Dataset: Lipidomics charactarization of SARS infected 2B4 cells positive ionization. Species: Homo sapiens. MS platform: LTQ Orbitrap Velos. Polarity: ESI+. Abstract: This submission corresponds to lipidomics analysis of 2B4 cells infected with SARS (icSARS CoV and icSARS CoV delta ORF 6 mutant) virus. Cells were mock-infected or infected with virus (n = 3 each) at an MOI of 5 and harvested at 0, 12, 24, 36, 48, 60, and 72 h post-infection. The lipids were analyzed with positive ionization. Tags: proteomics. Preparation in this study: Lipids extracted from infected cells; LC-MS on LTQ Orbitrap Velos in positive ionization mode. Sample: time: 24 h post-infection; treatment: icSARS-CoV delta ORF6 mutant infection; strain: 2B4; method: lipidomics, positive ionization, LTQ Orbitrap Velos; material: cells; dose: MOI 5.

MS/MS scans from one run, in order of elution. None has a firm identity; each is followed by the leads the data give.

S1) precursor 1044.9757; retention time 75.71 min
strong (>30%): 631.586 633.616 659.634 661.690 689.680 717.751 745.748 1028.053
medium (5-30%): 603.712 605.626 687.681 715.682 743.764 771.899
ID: Best ion formula, uncertain: C67H130NO6+. A better scan would help confirm this.

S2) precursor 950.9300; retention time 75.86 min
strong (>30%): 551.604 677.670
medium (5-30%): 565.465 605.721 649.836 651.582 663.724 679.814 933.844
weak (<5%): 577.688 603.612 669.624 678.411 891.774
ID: Best ion formula, uncertain: C61H122NO5+. What was isolated is the M+2 isotope of that ion.

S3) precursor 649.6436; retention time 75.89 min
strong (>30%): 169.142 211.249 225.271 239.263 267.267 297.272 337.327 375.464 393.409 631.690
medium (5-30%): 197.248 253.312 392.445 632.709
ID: Best ion formula, uncertain: C43H85O3+. A better scan would help confirm this. Much of the strong signal is not assigned to this ion.

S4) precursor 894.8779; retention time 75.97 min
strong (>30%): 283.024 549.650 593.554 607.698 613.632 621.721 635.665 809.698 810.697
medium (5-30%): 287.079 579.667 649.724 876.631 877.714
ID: Best ion formula, uncertain: C57H116NO5+. A better scan would help confirm this.

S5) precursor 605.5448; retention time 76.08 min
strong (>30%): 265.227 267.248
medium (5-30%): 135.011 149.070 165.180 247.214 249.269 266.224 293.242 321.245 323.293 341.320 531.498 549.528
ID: Best ion formula, uncertain: C39H73O4+.

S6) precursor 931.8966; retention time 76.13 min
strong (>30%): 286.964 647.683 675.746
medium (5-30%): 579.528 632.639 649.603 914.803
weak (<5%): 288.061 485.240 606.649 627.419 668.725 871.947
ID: Best ion formula, uncertain: C61H119O5+. A better scan would help confirm this. Much of the strong signal is not assigned to this ion.

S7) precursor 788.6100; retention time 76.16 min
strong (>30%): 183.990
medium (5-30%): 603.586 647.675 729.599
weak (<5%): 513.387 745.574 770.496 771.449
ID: Best ion formula, uncertain: C44H87NO8P+. A better scan would help confirm this. Confidence 0.77.
Peak formulas, by exact mass: m/z 183.990 C7H5O4P+•

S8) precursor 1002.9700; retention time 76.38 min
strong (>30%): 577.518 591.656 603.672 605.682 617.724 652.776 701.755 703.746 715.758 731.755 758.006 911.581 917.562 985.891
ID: Best ion formula, uncertain: C65H128NO5+. A better scan would help confirm this.

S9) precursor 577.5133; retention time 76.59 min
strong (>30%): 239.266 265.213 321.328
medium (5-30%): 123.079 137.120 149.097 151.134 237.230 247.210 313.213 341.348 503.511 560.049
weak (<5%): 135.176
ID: Best ion formula, uncertain: C37H69O4+.

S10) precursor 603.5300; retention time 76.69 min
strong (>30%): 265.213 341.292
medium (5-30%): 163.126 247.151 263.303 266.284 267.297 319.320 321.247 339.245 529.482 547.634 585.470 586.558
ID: Best ion formula, uncertain: C39H71O4+. A better scan would help confirm this.

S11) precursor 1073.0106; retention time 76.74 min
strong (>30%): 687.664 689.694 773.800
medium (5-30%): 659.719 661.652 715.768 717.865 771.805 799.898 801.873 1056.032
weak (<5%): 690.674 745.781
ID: Best ion formula, uncertain: C69H134NO6+. A better scan would help confirm this.

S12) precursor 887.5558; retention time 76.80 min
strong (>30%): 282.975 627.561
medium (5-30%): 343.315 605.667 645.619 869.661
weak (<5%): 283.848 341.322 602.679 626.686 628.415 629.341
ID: Best ion formula, uncertain: C47H84O13P+. A better scan would help confirm this.

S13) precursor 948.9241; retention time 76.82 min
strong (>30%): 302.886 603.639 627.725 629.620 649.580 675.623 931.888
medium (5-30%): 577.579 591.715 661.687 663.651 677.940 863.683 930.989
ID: Best ion formula, uncertain: C61H122NO5+. A better scan would help confirm this.

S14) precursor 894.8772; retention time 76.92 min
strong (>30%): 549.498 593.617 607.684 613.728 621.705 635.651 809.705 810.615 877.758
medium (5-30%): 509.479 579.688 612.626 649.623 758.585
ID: Best ion formula, uncertain: C57H116NO5+. A better scan would help confirm this.

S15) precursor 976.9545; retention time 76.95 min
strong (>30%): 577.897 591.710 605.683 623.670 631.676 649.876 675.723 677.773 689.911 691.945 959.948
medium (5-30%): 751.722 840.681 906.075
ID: Best ion formula, uncertain: C63H126NO5+.

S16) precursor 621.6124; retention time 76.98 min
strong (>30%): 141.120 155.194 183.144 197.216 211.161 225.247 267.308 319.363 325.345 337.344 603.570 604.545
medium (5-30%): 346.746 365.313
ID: Best ion formula, uncertain: C41H81O3+. Much of the strong signal is not assigned to this ion.

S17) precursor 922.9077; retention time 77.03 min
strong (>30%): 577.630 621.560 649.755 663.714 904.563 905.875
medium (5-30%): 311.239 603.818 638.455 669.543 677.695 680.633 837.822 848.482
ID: Best ion formula, uncertain: C59H120NO5+. A better scan would help confirm this.

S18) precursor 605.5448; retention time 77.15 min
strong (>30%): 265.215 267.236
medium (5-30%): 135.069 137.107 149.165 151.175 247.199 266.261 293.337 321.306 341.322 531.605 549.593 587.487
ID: Best ion formula, uncertain: C39H73O4+.

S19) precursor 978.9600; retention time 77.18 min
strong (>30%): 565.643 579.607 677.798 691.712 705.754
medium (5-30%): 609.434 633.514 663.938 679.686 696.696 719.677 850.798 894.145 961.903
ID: Best ion formula, uncertain: C63H126NO5+. What was isolated is the M+2 isotope of that ion.

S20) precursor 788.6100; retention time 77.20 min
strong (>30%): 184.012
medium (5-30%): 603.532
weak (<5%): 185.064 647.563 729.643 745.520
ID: Likely formula C44H86NO8P ([M+H]+, ion C44H87NO8P+). Class: Glycerophospholipids. A better scan would help confirm this. Confidence 0.81.
Peak formulas, by exact mass: m/z 603.532 C42H69NO+•

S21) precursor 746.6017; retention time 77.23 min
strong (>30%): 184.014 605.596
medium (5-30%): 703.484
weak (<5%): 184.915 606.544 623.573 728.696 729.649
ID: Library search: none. Ranked ion formulas (unconfirmed): C49H80NO4+ (61% of fragment height).

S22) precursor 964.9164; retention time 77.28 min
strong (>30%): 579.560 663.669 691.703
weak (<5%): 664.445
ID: The ion is C61H122NO6+. A better scan would help confirm this.

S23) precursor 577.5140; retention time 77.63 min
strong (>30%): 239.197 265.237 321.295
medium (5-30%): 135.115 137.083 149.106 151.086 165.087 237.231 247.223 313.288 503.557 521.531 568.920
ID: The ion is C37H69O4+. A better scan would help confirm this.

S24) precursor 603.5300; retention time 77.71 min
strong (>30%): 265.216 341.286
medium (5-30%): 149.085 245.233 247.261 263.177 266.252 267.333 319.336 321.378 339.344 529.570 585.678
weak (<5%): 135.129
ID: Best ion formula, uncertain: C39H71O4+. A better scan would help confirm this.

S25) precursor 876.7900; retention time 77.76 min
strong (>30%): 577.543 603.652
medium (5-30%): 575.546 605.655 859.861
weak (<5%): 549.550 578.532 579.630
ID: Best ion formula, uncertain: C55H106NO6+. A better scan would help confirm this.

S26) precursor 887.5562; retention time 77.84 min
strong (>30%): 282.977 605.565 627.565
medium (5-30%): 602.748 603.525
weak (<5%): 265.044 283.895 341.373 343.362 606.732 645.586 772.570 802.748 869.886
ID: Best ion formula, uncertain: C45H85NaO13P+. A better scan would help confirm this.

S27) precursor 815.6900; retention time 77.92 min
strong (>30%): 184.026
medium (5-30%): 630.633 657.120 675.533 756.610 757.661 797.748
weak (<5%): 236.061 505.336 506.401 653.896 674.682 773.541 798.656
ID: Best ion formula, uncertain: C47H96N2O6P+. A better scan would help confirm this.

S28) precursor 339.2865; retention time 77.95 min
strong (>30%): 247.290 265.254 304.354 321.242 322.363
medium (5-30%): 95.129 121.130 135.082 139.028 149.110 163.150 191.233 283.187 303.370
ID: Best ion formula, uncertain: C21H39O3+. A better scan would help confirm this. Much of the strong signal is not assigned to this ion.

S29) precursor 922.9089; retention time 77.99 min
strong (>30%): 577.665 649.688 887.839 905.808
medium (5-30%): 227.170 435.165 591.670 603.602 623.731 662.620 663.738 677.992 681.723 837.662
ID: Best ion formula, uncertain: C59H120NO5+. A better scan would help confirm this.
